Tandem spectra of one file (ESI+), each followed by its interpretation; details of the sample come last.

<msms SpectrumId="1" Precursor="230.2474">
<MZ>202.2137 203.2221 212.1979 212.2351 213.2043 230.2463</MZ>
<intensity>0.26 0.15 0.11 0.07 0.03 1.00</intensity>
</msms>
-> Ion formula C14H32NO+; adduct and structure open. This scan alone may not settle the call. It comes off at 5.3 min.

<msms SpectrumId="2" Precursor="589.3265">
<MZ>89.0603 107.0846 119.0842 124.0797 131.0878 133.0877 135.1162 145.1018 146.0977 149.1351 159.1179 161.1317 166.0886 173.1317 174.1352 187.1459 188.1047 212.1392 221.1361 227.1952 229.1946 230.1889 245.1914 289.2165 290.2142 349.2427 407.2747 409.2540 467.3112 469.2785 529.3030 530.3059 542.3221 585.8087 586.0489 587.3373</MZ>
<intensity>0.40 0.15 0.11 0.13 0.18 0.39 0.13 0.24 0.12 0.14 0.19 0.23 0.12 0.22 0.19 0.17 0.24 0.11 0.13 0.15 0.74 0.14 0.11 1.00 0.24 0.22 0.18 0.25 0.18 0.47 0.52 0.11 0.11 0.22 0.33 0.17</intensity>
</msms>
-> Losses from the precursor: C2H4O2 to 529.3030. By mass alone: 173.1317 C13H17+, 161.1317 C12H17+, 145.1018 C11H13+, 135.1162 C10H15+, 107.0846 C8H11+, 89.0603 C4H9O2+. Often a marker: 89.0603 (polyethylene glycol unit); isomers are possible. It comes off at 6.0 min.

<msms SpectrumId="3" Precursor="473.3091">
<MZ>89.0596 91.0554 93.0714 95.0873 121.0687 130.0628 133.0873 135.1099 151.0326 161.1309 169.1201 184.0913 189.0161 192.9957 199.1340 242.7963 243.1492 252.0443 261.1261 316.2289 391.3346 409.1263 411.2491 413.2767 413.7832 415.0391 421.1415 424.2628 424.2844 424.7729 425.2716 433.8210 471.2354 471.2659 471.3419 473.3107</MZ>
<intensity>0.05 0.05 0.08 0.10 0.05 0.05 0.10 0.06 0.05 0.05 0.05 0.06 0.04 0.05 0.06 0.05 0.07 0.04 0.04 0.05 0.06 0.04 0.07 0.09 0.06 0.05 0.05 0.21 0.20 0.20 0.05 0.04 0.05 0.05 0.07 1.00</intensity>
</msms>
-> By mass alone: 89.0596 C4H9O2+. Often a marker: 89.0596 (polyethylene glycol unit); isomers are possible. It comes off at 6.0 min.

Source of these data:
Source: Homo sapiens
MS platform: maXis impact HD
Sample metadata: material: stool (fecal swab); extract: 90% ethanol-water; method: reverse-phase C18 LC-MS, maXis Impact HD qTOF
Title: American Gut Phase 1 - Metabolomics
Keywords: human, stool, fecal, metabolome
Repository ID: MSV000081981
